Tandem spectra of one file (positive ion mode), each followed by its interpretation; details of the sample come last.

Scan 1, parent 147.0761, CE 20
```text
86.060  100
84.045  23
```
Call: Ion C5H11N2O3+, likely [M+H]+ of C5H10N2O3; structure open. RT = 340 s.
Possible structures for C5H10N2O3 [M+H]+ (probability): beta-Ureidoisobutyric acid, CC(CNC(N)=O)C(=O)O (5%); 4-Ureido-butyric acid, NC(=O)NCCCC(=O)O (5%); something else (90%)

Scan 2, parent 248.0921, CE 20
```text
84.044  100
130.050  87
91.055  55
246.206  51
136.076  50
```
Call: Assigned ions: 130.050 C5H8NO3+, 84.044 C4H6NO+. [M+H-H2O]+ of C13H15NO5; a weak lead is N-Phenylacetylglutamic acid, O=C(O)CCC(NC(=O)Cc1ccccc1)C(=O)O or something close to it. RT = 337 s.
Possible structures for C13H15NO5 [M+H-H2O]+ (probability): N-Phenylacetylglutamic acid, O=C(O)CCC(NC(=O)Cc1ccccc1)C(=O)O (43%); something else (57%)

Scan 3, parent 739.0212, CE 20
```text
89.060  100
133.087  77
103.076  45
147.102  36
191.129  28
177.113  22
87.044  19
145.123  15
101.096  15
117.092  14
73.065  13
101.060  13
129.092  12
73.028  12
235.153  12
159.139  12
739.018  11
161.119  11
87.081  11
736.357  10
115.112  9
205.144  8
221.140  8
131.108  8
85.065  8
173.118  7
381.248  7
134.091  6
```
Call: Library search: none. No formula scored well. Low-mass fragments fit 89.060 C4H9O2+, 87.044 C4H7O2+, 73.028 C3H5O2+. Possible markers: 89.060 (polyethylene glycol unit). The spectrum may be mixed. RT = 330 s

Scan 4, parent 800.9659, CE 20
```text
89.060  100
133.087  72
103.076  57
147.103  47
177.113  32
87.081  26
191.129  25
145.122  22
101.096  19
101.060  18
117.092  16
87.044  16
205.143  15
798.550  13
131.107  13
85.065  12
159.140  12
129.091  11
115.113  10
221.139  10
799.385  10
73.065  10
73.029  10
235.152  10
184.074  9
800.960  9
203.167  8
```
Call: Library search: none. No formula scored well. Low-mass fragments fit 159.140 C9H19O2+, 89.060 C4H9O2+, 87.044 C4H7O2+, 73.029 C3H5O2+. Possible markers: 89.060 (polyethylene glycol unit). The spectrum may be mixed. RT = 326 s

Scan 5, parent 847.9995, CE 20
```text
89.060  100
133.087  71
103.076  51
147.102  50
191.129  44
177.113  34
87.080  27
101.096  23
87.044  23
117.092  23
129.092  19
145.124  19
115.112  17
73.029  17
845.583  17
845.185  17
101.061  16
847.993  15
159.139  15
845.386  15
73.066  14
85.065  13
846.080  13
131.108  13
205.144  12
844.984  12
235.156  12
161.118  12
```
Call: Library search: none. No formula scored well. Low-mass fragments fit 89.060 C4H9O2+, 87.044 C4H7O2+, 73.029 C3H5O2+. Possible markers: 89.060 (polyethylene glycol unit). The spectrum may be mixed. RT = 330 s

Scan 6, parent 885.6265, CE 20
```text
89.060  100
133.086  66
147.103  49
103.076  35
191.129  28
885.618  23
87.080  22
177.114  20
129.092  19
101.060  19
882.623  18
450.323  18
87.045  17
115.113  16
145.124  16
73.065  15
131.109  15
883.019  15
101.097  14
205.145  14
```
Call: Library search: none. No formula scored well. Low-mass fragments fit 89.060 C4H9O2+, 87.045 C4H7O2+. Possible markers: 89.060 (polyethylene glycol unit). The spectrum may be mixed. RT = 326 s

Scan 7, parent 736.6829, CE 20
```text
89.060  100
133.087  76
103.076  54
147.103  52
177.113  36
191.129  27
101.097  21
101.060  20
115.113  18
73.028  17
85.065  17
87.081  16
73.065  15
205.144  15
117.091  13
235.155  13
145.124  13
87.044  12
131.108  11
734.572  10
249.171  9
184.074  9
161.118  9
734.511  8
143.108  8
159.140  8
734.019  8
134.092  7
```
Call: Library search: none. No formula scored well. Low-mass fragments fit 89.060 C4H9O2+, 87.044 C4H7O2+, 73.028 C3H5O2+. Possible markers: 89.060 (polyethylene glycol unit). The spectrum may be mixed. RT = 326 s

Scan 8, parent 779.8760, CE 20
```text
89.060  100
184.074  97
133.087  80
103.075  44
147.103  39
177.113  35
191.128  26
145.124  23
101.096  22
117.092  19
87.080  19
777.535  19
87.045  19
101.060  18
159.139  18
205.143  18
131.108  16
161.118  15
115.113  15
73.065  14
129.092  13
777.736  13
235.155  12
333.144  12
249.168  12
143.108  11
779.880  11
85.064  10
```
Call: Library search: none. No formula scored well. Low-mass fragments fit 89.060 C4H9O2+, 87.045 C4H7O2+. Possible markers: 89.060 (polyethylene glycol unit). The spectrum may be mixed. RT = 325 s

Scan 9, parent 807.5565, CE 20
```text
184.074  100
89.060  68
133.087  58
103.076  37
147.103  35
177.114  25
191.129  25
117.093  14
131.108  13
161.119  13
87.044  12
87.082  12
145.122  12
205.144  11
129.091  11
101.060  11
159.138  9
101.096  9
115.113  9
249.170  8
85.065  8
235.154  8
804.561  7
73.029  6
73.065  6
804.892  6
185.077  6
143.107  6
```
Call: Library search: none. No formula scored well. Low-mass fragments fit 89.060 C4H9O2+, 87.044 C4H7O2+, 73.029 C3H5O2+. Possible markers: 89.060 (polyethylene glycol unit). The spectrum may be mixed. RT = 332 s

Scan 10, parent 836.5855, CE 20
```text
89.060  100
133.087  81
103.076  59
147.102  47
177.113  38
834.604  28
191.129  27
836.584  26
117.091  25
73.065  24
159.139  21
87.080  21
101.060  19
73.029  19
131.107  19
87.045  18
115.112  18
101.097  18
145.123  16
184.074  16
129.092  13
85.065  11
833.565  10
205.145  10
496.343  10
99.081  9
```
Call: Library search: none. No formula scored well. Low-mass fragments fit 89.060 C4H9O2+, 87.045 C4H7O2+, 73.029 C3H5O2+. Possible markers: 89.060 (polyethylene glycol unit). The spectrum may be mixed. RT = 329 s

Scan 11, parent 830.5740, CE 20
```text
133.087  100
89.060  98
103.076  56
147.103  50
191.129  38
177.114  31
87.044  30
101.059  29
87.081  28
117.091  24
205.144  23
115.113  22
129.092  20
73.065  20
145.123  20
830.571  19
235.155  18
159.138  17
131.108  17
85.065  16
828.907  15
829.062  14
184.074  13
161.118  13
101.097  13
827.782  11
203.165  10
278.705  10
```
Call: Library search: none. No formula scored well. Low-mass fragments fit 89.060 C4H9O2+, 87.044 C4H7O2+. Possible markers: 89.060 (polyethylene glycol unit). The spectrum may be mixed. RT = 332 s

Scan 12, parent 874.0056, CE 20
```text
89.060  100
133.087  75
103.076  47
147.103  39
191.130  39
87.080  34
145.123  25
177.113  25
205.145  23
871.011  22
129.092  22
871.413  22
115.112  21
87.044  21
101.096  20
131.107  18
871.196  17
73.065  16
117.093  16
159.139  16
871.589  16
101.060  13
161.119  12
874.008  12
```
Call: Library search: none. No formula scored well. Low-mass fragments fit 117.093 C6H13O2+, 89.060 C4H9O2+, 87.044 C4H7O2+. Possible markers: 89.060 (polyethylene glycol unit). The spectrum may be mixed. RT = 331 s

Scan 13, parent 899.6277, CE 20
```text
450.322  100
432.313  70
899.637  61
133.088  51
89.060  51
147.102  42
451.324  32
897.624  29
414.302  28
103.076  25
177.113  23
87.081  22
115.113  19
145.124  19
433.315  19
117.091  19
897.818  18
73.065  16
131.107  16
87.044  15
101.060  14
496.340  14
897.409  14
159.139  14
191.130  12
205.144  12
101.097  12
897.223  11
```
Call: The ion is C52H87N2O10+. This scan alone may not settle the call. The spectrum may be mixed. RT = 329 s

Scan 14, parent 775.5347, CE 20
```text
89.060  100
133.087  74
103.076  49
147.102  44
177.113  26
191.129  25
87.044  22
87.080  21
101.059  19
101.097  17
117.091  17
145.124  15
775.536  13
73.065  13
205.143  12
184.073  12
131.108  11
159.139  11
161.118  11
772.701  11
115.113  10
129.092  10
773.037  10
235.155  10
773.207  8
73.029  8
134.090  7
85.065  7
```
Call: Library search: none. No formula scored well. Low-mass fragments fit 89.060 C4H9O2+, 87.044 C4H7O2+, 73.029 C3H5O2+. Possible markers: 89.060 (polyethylene glycol unit). The spectrum may be mixed. RT = 328 s

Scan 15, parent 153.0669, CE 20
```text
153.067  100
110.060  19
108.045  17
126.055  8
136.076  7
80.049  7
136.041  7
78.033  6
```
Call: Main product ions: 110.060 C6H8NO+, 108.045 C6H6NO+. [M+H]+ of C7H8N2O2; best candidate, uncertain: N1-Methyl-2-pyridone-5-carboxamide, Cn1cc(C(N)=O)ccc1=O. Likely class: Pyridines and derivatives. RT = 339 s.
Possible structures for C7H8N2O2 [M+H]+ (probability): N1-Methyl-2-pyridone-5-carboxamide, Cn1cc(C(N)=O)ccc1=O (69%); something else (31%)

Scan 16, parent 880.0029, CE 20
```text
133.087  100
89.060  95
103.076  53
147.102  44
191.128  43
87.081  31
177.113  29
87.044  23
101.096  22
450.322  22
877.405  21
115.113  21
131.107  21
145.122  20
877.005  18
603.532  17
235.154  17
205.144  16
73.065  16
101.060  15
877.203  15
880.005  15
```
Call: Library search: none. No formula scored well. Low-mass fragments fit 89.060 C4H9O2+, 87.044 C4H7O2+. Possible markers: 89.060 (polyethylene glycol unit). The spectrum may be mixed. RT = 325 s

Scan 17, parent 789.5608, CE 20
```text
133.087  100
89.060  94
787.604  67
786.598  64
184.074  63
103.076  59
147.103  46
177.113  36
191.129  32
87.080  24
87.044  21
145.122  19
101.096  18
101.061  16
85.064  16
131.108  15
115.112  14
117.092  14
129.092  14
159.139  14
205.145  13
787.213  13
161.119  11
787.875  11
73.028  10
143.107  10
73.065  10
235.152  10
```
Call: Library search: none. No formula scored well. Low-mass fragments fit 89.060 C4H9O2+, 87.044 C4H7O2+, 73.028 C3H5O2+. Possible markers: 89.060 (polyethylene glycol unit). The spectrum may be mixed. RT = 329 s

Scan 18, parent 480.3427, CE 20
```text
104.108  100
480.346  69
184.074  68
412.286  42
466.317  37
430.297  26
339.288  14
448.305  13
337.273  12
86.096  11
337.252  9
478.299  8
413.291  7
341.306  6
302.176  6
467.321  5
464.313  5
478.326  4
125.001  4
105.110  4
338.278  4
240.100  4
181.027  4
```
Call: Ion C24H51NO6P+, likely [M+H]+ of C24H50NO6P; structure open. Likely class: Glycerophospholipids. This scan alone may not settle the call. RT = 338 s

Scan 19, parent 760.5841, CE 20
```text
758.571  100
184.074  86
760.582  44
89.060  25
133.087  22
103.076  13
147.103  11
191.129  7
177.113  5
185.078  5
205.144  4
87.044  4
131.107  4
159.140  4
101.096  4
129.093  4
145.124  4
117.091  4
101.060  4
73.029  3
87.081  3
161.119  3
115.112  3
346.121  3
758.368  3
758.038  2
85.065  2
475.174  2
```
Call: The ion is C42H83NO8P+. The spectrum may be mixed. RT = 327 s

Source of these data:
Sample origin: Homo sapiens
Acquired on: Bruker Impact II QqTOF
Study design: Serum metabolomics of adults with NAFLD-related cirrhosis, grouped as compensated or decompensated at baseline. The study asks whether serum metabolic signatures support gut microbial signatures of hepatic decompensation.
Material: serum
Method: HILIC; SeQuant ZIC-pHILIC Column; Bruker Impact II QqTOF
Clinical group: compensated NAFLD-related cirrhosis
Sample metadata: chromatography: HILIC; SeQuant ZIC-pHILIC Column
Study: Cirrhosis-related metabolomics study
Accession: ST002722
